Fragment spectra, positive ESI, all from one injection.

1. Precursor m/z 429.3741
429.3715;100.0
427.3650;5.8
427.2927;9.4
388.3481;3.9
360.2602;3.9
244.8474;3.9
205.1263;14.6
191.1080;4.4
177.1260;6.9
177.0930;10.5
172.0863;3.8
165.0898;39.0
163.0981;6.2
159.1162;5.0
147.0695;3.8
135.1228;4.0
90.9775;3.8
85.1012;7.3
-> Fragments with one fitting formula: 172.0863 C10H10N3+, 159.1162 C12H15+, 85.1012 C6H13+. Formula: undetermined. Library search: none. tR 12.7 min.

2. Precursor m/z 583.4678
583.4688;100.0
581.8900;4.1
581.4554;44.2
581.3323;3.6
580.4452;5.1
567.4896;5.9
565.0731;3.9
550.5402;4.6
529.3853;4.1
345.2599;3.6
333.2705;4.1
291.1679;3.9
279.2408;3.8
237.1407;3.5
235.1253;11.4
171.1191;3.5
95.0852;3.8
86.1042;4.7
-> The ion is C36H64NaO4+. This ion alone may not settle the call. tR 12.6 min.

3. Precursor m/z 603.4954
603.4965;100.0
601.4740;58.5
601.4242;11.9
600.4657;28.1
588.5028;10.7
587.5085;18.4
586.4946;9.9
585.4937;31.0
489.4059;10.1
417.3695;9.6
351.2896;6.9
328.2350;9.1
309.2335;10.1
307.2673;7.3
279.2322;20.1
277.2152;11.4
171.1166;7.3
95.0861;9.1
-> Ion formula probably C38H67O5+. A better scan would help confirm this. tR 12.8 min.

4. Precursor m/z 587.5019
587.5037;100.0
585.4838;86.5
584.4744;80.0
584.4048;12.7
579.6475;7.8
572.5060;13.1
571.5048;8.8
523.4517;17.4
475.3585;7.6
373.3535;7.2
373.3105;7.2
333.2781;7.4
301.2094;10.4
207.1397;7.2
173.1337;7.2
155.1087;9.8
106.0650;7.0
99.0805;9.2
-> Ion formula probably C38H67O4+. A better scan would help confirm this. tR 12.7 min.

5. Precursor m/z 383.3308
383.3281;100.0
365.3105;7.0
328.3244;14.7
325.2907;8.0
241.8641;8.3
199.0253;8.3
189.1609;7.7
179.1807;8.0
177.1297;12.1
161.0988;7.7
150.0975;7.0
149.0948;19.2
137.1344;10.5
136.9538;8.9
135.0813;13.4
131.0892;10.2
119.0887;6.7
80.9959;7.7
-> Ion formula probably C27H43O+. A better scan would help confirm this. tR 12.8 min.

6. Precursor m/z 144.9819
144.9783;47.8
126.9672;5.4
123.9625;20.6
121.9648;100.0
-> Likely inorganic or metal-containing ion. A better scan would help confirm this. tR 12.9 min.

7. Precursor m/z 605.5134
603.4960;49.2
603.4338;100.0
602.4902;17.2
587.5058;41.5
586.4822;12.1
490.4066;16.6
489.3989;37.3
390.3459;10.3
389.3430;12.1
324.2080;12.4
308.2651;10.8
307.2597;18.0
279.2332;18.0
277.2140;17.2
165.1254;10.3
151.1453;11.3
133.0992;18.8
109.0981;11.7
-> Ion formula probably C38H69O5+. tR 12.5 min.

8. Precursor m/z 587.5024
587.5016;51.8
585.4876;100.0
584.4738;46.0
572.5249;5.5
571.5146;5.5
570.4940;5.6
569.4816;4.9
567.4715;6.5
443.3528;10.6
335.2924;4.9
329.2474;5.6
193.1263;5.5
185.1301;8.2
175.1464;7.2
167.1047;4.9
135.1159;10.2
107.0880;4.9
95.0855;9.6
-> Ion formula probably C38H67O4+. tR 12.7 min.

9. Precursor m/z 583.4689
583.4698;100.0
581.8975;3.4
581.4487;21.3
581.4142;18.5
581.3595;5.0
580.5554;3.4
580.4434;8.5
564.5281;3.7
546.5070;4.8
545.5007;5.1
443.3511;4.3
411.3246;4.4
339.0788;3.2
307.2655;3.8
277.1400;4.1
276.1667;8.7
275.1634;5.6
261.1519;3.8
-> Ion formula probably C38H63O4+. A better scan would help confirm this. tR 12.7 min.

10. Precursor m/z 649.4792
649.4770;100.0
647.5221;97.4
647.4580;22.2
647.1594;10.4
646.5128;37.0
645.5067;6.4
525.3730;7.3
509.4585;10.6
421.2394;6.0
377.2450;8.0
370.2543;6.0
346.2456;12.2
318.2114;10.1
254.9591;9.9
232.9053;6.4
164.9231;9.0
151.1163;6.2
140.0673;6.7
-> Ion formula probably C40H66NaO5+. This ion alone may not settle the call. Some main peaks are unassigned, so the spectrum may be mixed. tR 12.6 min.

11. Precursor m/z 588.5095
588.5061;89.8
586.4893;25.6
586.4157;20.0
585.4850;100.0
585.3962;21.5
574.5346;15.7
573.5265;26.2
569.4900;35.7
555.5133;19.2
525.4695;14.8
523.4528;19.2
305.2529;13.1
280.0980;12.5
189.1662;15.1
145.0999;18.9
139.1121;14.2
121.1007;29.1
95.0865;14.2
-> Fragments with one fitting formula: 121.1007 C9H13+. Formula: undetermined. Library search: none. tR 12.6 min.

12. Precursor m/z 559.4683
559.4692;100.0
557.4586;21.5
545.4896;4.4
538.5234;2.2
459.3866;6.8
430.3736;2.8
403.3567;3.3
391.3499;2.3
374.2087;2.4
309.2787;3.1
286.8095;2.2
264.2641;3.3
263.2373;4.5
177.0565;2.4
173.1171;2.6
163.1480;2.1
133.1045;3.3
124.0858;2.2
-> Fragments with one fitting formula: 173.1171 C9H17O3+, 163.1480 C12H19+. Formula: undetermined. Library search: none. tR 12.9 min.

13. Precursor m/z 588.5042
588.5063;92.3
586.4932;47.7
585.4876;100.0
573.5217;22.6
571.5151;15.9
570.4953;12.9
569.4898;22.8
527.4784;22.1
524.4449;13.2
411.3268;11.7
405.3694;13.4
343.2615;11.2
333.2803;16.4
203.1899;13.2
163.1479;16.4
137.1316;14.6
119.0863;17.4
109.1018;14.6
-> Ion formula probably C38H67O4+. What was isolated is the M+1 isotope of that ion. tR 12.6 min.

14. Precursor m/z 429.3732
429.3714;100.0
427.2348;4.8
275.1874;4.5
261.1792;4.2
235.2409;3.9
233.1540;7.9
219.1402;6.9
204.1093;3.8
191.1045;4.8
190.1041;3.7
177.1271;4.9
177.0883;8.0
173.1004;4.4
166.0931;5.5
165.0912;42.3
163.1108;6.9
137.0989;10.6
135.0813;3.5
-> Ion formula probably C29H49O2+. tR 12.7 min.

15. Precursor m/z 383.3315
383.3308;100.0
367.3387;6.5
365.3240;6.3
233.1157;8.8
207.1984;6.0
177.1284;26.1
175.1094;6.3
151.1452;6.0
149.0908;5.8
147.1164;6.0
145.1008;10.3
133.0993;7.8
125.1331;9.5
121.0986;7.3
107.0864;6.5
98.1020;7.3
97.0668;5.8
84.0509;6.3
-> Ion formula probably C27H43O+. A better scan would help confirm this. tR 12.8 min.

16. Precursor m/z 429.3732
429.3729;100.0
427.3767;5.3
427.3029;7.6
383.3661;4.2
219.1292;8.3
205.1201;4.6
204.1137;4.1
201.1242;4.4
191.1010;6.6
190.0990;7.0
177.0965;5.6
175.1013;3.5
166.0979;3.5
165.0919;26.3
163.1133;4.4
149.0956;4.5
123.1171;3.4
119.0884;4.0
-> The ion is C29H49O2+. A better scan would help confirm this. tR 12.7 min.

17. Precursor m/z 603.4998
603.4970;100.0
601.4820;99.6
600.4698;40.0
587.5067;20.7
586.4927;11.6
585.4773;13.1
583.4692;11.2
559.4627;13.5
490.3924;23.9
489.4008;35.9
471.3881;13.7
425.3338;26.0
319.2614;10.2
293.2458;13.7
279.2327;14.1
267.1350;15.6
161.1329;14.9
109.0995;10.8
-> Ion formula probably C38H67O5+. A better scan would help confirm this. tR 12.6 min.

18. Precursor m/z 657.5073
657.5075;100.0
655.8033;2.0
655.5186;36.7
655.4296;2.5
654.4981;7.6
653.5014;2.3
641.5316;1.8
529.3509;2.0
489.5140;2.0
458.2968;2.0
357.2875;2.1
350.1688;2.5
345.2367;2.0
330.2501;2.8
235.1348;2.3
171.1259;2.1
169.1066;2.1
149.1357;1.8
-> Ion formula probably C39H70NaO6+. A better scan would help confirm this. tR 12.6 min.

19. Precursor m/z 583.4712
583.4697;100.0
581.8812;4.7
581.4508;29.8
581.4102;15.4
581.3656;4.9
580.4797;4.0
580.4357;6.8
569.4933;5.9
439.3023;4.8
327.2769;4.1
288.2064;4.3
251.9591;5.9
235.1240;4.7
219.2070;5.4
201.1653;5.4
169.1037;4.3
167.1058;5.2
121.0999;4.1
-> Ion formula probably C36H64NaO4+. This ion alone may not settle the call. tR 12.6 min.

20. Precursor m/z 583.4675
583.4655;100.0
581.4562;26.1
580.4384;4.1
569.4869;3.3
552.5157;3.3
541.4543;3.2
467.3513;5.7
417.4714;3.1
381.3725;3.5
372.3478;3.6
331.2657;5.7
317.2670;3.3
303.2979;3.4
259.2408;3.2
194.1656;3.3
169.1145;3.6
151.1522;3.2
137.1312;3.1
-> Ion formula probably C36H64NaO4+. This ion alone may not settle the call. tR 12.7 min.

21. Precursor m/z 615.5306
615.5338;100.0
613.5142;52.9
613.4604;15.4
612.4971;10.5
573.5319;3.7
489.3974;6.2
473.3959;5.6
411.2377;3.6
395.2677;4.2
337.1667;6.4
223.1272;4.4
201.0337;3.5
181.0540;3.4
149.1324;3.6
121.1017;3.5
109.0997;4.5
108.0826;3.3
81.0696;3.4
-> Fragments with one fitting formula: 149.1324 C11H17+, 81.0696 C6H9+. Ranked ion formulas (unconfirmed): C35H71N2O6+, score 0.09. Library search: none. tR 12.6 min.

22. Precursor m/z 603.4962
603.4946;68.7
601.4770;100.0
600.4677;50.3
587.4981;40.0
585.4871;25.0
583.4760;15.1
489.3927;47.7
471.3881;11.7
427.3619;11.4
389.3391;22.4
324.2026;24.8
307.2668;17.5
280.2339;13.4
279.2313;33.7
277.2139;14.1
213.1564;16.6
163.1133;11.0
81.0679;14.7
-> The ion is C38H67O5+. A better scan would help confirm this. tR 12.6 min.

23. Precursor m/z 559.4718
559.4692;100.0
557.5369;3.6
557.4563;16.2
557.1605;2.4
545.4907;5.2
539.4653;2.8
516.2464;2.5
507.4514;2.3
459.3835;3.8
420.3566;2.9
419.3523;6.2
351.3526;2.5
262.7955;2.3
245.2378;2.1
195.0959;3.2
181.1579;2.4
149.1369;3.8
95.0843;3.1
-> Ion formula probably C36H63O4+. tR 12.9 min.

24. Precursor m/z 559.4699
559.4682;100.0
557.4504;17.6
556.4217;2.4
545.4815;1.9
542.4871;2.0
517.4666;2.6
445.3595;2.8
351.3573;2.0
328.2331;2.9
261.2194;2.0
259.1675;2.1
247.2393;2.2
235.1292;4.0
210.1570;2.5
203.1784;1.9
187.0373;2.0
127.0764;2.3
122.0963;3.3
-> Ion formula probably C36H63O4+. A better scan would help confirm this. tR 12.9 min.

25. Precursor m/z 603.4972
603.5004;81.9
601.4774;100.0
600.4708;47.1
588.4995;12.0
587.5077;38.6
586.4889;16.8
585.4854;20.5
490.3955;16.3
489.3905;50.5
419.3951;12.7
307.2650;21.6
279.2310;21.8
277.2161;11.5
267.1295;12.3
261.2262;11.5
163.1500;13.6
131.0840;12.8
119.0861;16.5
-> Mass differences fit H2O to 585.4854. Formula: undetermined. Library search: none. tR 12.6 min.

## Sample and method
Organism: Mus musculus
Acquired on: maXis
Preparation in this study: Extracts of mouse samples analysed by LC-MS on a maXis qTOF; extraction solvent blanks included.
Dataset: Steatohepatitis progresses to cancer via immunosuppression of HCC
